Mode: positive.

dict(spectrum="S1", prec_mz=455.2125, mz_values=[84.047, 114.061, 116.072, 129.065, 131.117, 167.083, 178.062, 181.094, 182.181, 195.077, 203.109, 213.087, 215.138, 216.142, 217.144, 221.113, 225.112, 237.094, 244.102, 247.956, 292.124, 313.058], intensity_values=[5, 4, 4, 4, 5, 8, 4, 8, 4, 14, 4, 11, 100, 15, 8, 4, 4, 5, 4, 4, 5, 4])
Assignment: Ion C20H31N4O8+, likely [M+H]+ of C20H30N4O8; structure open. A better scan would help confirm this. Estimated probability 0.86. RT = 2.3 min.
Possible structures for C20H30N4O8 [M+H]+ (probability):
CC(C)C(NC(=O)C1CCCN1C(=O)C(CCC(=O)O)NC(=O)C1CCC(=O)N1)C(=O)O (in silico) (13%)
not listed (87%)
Assigned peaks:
237.094 C16H13O2+
215.138 C10H19N2O3+
213.087 C9H13N2O4+
203.109 C13H15O2+
195.077 C9H11N2O3+
181.094 C4H13N4O4+
178.062 C8H8N3O2+
167.083 C8H11N2O2+
131.117 C6H15N2O+
129.065 C5H9N2O2+

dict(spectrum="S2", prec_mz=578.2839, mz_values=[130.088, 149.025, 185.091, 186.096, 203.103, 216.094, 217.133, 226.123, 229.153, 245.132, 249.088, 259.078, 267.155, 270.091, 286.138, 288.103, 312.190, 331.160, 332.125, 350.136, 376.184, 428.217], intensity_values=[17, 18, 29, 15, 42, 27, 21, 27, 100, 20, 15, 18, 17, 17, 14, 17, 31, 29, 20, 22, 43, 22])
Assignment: Ion C24H44N5O9S+, likely [M+H]+ of C24H43N5O9S; structure open. A better scan would help confirm this. Estimated probability 0.76. RT = 2.3 min.
Assigned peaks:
249.088 C12H13N2O4+
229.153 C11H21N2O3+
203.103 C8H15N2O4+
149.025 C8H5O3+
130.088 C6H12NO2+

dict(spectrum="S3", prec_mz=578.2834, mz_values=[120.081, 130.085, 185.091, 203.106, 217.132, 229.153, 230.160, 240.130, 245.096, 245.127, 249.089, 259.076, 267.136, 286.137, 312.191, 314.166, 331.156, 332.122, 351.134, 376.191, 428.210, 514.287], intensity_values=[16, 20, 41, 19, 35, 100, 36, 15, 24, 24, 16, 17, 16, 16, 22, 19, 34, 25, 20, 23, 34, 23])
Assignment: Ion C24H44N5O9S+, likely [M+H]+ of C24H43N5O9S; structure open. A better scan would help confirm this. Estimated probability 0.80. RT = 2.4 min.
Assigned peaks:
351.134 C12H23N4O6S+
203.106 C13H15O2+
120.081 C8H10N+

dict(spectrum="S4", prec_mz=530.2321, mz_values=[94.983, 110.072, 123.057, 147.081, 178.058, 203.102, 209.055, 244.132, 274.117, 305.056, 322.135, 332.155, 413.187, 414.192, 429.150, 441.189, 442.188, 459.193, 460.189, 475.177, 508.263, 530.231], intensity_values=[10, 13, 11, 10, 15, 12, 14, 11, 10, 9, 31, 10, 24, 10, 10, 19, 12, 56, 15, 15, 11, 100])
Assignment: Ion C22H33N7NaO7+, likely [M+Na]+ of C22H33N7O7; structure open. Another ion of the same compound would help confirm this. Estimated probability 0.74. RT = 2.4 min.
Assigned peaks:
530.231 precursor
442.188 C20H24N7O5+ (C2H9NaO2 lost)
413.187 C21H25N4O5+
305.056 C12H9N4O6+
147.081 C10H11O+
123.057 C6H7N2O+
110.072 C5H8N3+

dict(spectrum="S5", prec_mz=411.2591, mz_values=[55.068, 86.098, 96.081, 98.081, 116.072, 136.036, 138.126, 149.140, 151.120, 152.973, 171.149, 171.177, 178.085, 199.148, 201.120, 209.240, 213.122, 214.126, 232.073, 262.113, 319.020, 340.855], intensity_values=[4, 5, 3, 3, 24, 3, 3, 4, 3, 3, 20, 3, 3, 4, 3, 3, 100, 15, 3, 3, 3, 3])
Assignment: [M+H]+ of C20H34N4O5; probably CC(C)C(N)C(=O)NC(C(=O)N1CCCC1C(=O)N1CCCC1C(=O)O)C(C)C or a near isomer. Class: Polypeptides. Estimated probability 0.74. RT = 2.4 min.
Possible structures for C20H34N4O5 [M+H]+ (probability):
CC(C)C(N)C(=O)NC(C(=O)N1CCCC1C(=O)N1CCCC1C(=O)O)C(C)C (74%)
not listed (26%)
Assigned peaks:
199.148 C15H19+
171.149 C9H19N2O+
116.072 C5H10NO2+
86.098 C5H12N+

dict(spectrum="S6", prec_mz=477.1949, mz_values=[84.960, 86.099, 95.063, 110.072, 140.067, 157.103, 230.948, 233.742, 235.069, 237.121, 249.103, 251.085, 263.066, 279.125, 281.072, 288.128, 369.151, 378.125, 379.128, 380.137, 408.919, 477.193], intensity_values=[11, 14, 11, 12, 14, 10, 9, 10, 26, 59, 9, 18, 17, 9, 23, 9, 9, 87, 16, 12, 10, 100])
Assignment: Ion C20H30N4NaO8+, likely [M+Na]+ of C20H30N4O8; structure open. Class: Polypeptides. A better scan would help confirm this. Estimated probability 0.85. RT = 2.5 min.
Possible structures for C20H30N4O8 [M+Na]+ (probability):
CC(C)C(NC(=O)C1CCCN1C(=O)C(CCC(=O)O)NC(=O)C1CCC(=O)N1)C(=O)O (in silico) (17%)
not listed (83%)
Assigned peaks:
477.193 precursor
378.125 C15H21N3NaO7+ (C5H9NO lost)
157.103 C12H13+
110.072 C5H8N3+
86.099 C5H12N+

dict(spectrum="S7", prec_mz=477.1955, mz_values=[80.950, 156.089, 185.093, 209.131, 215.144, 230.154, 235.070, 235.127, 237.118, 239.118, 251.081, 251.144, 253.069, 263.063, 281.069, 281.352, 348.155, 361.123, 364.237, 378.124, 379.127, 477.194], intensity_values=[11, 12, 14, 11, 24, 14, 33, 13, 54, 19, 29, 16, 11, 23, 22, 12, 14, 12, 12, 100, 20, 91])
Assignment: Ion C20H30N4NaO8+, likely [M+Na]+ of C20H30N4O8; structure open. A better scan would help confirm this. Estimated probability 0.82. RT = 2.5 min.
Possible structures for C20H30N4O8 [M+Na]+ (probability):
CC(C)C(NC(=O)C1CCCN1C(=O)C(CCC(=O)O)NC(=O)C1CCC(=O)N1)C(=O)O (in silico) (17%)
not listed (83%)
Assigned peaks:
477.194 precursor
348.155 C15H23N3NaO5+
237.118 C7H17N4O5+
235.127 C16H15N2+
215.144 C15H19O+

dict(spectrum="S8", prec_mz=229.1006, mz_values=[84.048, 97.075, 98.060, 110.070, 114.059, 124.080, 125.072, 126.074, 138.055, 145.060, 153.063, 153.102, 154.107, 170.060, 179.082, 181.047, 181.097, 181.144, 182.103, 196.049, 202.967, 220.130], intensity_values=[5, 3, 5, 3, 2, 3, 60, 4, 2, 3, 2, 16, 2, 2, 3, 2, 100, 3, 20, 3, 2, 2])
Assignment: [M+H]+ of C10H16N2O2S; a weak lead is cyclo(methionylpropyl), CSCCC1NC(=O)C2CCCN2C1=O or something close to it. Estimated probability 0.57. RT = 2.5 min.
Possible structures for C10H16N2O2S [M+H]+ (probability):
cyclo(methionylpropyl), CSCCC1NC(=O)C2CCCN2C1=O (57%)
not listed (43%)
Assigned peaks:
181.097 C9H13N2O2+ (CH4S lost)
153.102 C8H13N2O+ (C2H4OS lost)
125.072 C6H9N2O+
98.060 C5H8NO+

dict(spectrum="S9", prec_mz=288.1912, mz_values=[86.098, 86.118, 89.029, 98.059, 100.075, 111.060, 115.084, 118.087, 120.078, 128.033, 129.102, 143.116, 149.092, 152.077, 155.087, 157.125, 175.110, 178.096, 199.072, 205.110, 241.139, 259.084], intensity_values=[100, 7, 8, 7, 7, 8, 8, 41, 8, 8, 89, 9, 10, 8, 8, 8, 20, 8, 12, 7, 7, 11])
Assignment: Ion C13H26N3O4+, likely [M+H]+ of C13H25N3O4; structure open. A better scan would help confirm this. Estimated probability 0.75. RT = 2.5 min.
Possible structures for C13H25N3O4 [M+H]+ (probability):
Leu-Gly-Val, CC(C)CC(N)C(=O)NCC(=O)NC(C(=O)O)C(C)C (13%)
Gly-Leu-Val, CC(C)CC(NC(=O)CN)C(=O)NC(C(=O)O)C(C)C (5%)
Gly-Ile-Val, CCC(C)C(NC(=O)CN)C(=O)NC(C(=O)O)C(C)C (5%)
Ile-Gly-Val, CCC(C)C(N)C(=O)NCC(=O)NC(C(=O)O)C(C)C (4%)
not listed (73%)
Assigned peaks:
175.110 C7H15N2O3+
155.087 C12H11+
149.092 C5H13N2O3+
129.102 C6H13N2O+
118.087 C5H12NO2+
100.075 C5H10NO+
98.059 C5H8NO+
86.098 C5H12N+

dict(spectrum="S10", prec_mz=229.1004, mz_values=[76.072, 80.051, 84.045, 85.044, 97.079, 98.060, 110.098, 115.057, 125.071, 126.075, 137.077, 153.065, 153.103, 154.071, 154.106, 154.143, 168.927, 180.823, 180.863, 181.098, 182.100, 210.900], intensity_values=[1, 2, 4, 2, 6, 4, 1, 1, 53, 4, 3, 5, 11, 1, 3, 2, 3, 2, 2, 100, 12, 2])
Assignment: [M+H]+ of C10H16N2O2S; a weak lead is cyclo(methionylpropyl), CSCCC1NC(=O)C2CCCN2C1=O or something close to it. Estimated probability 0.57. RT = 2.6 min.
Possible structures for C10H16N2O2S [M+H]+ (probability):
cyclo(methionylpropyl), CSCCC1NC(=O)C2CCCN2C1=O (57%)
not listed (43%)
Assigned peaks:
181.098 C9H13N2O2+ (CH4S lost)
153.103 C8H13N2O+ (C2H4OS lost)
153.065 C7H9N2O2+ (C3H8S lost)
125.071 C6H9N2O+

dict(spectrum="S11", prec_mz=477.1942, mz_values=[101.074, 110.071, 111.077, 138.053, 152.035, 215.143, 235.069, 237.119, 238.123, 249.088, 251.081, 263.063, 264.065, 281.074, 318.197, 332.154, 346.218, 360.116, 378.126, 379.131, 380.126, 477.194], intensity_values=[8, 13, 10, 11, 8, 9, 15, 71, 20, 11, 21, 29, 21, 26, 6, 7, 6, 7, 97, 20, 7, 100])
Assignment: Ion C20H30N4NaO8+, likely [M+Na]+ of C20H30N4O8; structure open. Class: Polypeptides. A better scan would help confirm this. Estimated probability 0.90. RT = 2.6 min.
Possible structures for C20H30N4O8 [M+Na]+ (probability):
CC(C)C(NC(=O)C1CCCN1C(=O)C(CCC(=O)O)NC(=O)C1CCC(=O)N1)C(=O)O (in silico) (18%)
not listed (82%)
Assigned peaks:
477.194 precursor
378.126 C15H21N3NaO7+ (C5H9NO lost)
360.116 C15H19N3NaO6+
332.154 C18H22NO5+
318.197 C19H25N3Na+
264.065 C11H10N3O5+
237.119 C7H17N4O5+
152.035 C7H6NO3+

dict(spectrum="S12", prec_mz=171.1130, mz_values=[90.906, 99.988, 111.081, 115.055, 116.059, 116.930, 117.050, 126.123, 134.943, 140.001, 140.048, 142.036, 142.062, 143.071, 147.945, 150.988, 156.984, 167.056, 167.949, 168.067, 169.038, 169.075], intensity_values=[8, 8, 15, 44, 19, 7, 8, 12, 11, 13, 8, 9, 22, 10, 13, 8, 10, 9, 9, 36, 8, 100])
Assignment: Tentative composition C8H15N2O2+. Much of the strong signal is not assigned to this ion. RT = 2.6 min

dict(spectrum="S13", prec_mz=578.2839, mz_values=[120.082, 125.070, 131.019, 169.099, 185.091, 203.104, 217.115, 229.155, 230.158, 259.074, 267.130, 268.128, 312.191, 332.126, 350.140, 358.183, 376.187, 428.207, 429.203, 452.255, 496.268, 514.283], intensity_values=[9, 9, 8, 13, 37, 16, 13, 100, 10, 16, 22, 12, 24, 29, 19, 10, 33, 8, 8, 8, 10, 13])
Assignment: Ion C24H44N5O9S+, likely [M+H]+ of C24H43N5O9S; structure open. Estimated probability 0.82. RT = 2.6 min.
Assigned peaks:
350.140 C13H24N3O6S+
229.155 C11H21N2O3+
203.104 C8H15N2O4+
169.099 C8H13N2O2+
120.082 C8H10N+

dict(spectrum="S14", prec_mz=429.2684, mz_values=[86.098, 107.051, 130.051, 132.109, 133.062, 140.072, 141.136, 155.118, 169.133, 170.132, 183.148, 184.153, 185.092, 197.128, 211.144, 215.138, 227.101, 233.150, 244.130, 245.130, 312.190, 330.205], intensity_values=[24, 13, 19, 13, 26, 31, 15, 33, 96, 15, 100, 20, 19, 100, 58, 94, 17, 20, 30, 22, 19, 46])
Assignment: Ion formula C20H37N4O6+; adduct and structure open. Class: Polypeptides. A better scan would help confirm this. Estimated probability 0.98. RT = 2.7 min.
Assigned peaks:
330.205 C15H28N3O5+ (C5H9NO lost)
312.190 C15H26N3O4+
244.130 C10H18N3O4+
233.150 C10H21N2O4+
215.138 C10H19N2O3+
211.144 C11H19N2O2+
197.128 C10H17N2O2+
185.092 C8H13N2O3+
183.148 C10H19N2O+
169.133 C9H17N2O+
155.118 C8H15N2O+
140.072 C7H10NO2+
133.062 C4H9N2O3+
130.051 C5H8NO3+
86.098 C5H12N+

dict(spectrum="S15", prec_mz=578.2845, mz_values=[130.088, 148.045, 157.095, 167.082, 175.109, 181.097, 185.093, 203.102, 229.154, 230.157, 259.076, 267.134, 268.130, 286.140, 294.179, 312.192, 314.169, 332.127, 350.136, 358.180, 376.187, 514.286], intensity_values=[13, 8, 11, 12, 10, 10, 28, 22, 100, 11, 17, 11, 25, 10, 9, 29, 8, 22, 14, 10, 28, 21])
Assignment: Ion C24H44N5O9S+, likely [M+H]+ of C24H43N5O9S; structure open. Estimated probability 0.85. RT = 2.7 min.
Assigned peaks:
229.154 C11H21N2O3+
203.102 C8H15N2O4+
185.093 C8H13N2O3+
175.109 C7H15N2O3+
167.082 C8H11N2O2+
130.088 C6H12NO2+

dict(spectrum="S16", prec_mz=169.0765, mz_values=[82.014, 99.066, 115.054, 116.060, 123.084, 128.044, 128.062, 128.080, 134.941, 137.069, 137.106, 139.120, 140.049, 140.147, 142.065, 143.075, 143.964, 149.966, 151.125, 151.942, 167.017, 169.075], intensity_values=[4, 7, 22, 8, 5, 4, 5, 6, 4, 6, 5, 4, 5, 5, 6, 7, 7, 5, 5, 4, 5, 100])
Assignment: Ion C11H9N2+, likely [M+H]+ of C11H8N2; structure open. RT = 2.8 min

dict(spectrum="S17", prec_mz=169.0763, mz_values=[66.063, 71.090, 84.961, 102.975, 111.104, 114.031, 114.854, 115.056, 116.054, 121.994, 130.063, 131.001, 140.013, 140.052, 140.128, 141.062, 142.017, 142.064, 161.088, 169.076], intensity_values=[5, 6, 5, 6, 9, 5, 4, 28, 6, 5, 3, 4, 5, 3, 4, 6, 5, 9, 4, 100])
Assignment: Ion C11H9N2+, likely [M+H]+ of C11H8N2; structure open. RT = 2.8 min

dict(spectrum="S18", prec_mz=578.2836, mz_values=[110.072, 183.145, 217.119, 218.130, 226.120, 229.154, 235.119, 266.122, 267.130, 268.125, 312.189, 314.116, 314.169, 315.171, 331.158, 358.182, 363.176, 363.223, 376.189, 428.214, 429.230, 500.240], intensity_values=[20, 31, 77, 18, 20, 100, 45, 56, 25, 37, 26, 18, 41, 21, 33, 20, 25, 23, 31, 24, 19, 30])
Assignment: Ion C24H44N5O9S+, likely [M+H]+ of C24H43N5O9S; structure open. A better scan would help confirm this. Estimated probability 0.78. RT = 2.8 min.
Assigned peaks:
500.240 C18H38N5O9S+ (C6H6 lost)
363.176 C15H27N2O8+
229.154 C11H21N2O3+
217.119 C9H17N2O4+
110.072 C5H8N3+

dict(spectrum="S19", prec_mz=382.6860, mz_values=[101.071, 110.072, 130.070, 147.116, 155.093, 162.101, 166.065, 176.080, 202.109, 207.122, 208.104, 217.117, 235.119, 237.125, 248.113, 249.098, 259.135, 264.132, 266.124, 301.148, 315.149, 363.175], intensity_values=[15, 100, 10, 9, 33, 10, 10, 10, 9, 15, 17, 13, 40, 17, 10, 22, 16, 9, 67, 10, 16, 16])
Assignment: Low-mass fragments fit 101.071 C4H9N2O+. Formula: undetermined. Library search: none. RT = 3.0 min

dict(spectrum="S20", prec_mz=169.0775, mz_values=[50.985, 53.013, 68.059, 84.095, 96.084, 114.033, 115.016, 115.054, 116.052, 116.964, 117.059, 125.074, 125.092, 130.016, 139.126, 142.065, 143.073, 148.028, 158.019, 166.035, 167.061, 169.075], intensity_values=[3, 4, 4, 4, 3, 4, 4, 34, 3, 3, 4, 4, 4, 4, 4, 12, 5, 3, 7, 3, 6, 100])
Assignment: Tentative composition C11H9N2+. Estimated probability 0.60. RT = 3.1 min.
Possible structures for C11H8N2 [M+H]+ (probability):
Carboline, c1ccc2c(c1)[nH]c1ncccc12 (6%)
Norharman, c1ccc2c(c1)[nH]c1cnccc12 (6%)
not listed (88%)
Assigned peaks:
169.075 precursor
142.065 C10H8N+ (HCN lost)
115.054 C9H7+ (C2H2N2 lost)
53.013 C2HN2+

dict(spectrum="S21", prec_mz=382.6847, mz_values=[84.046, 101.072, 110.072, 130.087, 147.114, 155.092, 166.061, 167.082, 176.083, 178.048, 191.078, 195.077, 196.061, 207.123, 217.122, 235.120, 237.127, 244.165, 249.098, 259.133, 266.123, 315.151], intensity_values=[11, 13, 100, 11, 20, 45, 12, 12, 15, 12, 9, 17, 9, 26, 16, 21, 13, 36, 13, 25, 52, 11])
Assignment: Low-mass fragments fit 101.072 C4H9N2O+, 84.046 C4H6NO+. Formula: undetermined. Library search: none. RT = 3.2 min

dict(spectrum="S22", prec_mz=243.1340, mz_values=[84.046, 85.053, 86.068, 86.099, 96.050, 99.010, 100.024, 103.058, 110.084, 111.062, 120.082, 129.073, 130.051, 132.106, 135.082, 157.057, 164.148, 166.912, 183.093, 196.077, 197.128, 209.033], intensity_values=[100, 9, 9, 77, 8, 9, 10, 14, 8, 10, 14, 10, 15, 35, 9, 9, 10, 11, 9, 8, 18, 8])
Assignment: Tentative composition C11H19N2O4+. Class: Carboxylic acids and derivatives. Estimated probability 0.63. RT = 3.2 min.
Possible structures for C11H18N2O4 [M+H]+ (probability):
Pyroglutamylleucine, CC(C)CC(NC(=O)C1CCC(=O)N1)C(=O)O (14%)
not listed (86%)
Assigned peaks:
197.128 C10H17N2O2+ (CH2O2 lost)
135.082 C9H11O+
130.051 C5H8NO3+
120.082 C8H10N+
86.099 C5H12N+
84.046 C4H6NO+

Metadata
Mass spectrometer: maxis
Preparation in this study: Untargeted reversed-phase C18 HRLC-MS/MS on a Bruker maxis instrument.
Study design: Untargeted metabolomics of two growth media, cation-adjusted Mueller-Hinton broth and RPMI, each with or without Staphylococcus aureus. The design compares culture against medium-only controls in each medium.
Sample metadata: run type: medium control; medium: CA-MHB
Study: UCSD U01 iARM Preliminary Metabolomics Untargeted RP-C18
Keywords: UCSD U01
